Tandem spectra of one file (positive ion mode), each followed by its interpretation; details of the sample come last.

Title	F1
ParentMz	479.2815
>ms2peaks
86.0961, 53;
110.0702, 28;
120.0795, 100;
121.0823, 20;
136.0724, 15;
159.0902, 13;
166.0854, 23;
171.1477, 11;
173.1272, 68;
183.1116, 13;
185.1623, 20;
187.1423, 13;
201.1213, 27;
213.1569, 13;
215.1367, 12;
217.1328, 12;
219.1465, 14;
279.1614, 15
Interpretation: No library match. No formula scored well. By mass alone: 86.0961 C5H12N+. Commonly read as 86.0961 (leucine or isoleucine immonium), though other structures fit. Observed at 4.3 min.

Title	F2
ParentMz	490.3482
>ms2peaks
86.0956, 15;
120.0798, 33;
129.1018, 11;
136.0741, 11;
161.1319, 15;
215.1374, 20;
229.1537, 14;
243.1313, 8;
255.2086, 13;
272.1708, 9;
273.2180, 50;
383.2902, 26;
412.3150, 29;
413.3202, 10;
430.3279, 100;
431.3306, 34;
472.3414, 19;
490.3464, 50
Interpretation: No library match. No formula scored well. Losses from the precursor: C2H4O2 to 430.3279. By mass alone: 161.1319 C12H17+, 86.0956 C5H12N+. Commonly read as 86.0956 (leucine or isoleucine immonium), though other structures fit. Observed at 4.2 min.

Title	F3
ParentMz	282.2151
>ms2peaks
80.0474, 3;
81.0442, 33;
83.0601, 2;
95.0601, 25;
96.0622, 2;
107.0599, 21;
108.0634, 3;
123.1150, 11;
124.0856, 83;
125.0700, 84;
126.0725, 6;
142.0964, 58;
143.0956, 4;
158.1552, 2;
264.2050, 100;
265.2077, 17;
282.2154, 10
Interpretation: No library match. No formula scored well. Losses from the precursor: H2O to 264.2050. By mass alone: 81.0442 C4H5N2+. Observed at 4.2 min.

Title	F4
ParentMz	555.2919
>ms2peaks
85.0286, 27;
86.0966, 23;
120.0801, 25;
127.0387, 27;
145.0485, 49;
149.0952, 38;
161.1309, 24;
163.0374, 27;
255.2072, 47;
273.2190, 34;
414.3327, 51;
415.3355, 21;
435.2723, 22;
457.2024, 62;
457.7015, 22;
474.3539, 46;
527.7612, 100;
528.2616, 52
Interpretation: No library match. No formula scored well. By mass alone: 86.0966 C5H12N+, 85.0286 C4H5O2+. Commonly read as 86.0966 (leucine or isoleucine immonium), though other structures fit. Observed at 4.3 min.

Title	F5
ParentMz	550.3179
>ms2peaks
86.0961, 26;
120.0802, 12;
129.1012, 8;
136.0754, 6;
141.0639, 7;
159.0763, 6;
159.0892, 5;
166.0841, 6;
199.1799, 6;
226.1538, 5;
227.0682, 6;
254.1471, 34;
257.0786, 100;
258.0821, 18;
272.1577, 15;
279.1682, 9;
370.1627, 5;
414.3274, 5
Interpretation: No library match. No formula scored well. By mass alone: 159.0763 C6H11N2O3+, 86.0961 C5H12N+. Commonly read as 86.0961 (leucine or isoleucine immonium), though other structures fit. Observed at 4.3 min.

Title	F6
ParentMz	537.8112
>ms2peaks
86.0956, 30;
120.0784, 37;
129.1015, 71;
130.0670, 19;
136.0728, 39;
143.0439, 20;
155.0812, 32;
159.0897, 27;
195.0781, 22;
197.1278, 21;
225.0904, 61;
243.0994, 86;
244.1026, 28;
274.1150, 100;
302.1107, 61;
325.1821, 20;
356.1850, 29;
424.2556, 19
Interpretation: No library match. No formula scored well. By mass alone: 86.0956 C5H12N+. Commonly read as 86.0956 (leucine or isoleucine immonium), though other structures fit. Observed at 4.3 min.

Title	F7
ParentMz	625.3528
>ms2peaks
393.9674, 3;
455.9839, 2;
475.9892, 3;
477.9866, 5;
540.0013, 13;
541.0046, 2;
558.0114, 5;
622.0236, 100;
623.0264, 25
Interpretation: Ion formula probably C40H49O6+. The call may need more than this one scan. Much of the strong signal is not assigned to this ion. Observed at 4.3 min.

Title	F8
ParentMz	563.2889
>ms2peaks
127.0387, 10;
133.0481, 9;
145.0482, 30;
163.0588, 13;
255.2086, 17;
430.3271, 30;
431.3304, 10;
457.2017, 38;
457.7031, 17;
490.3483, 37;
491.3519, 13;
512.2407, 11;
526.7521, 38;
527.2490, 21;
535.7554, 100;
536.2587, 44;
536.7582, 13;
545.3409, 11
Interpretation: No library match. No formula scored well. Observed at 4.2 min.

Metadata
Source given for the study: food metagenome
Acquired on: maXis
Run details: method: C18 RP-UHPLC, positive mode LC-MS/MS, Bruker maXis Impact; material: Tomatoes_canned_low_sodium; food description: tomato; extract: ethanol
Study: GFOP - Food - Plate22 grain complex
Keywords: Global FoodOmics, GFOP, grain, complex, metabolome, microbiome
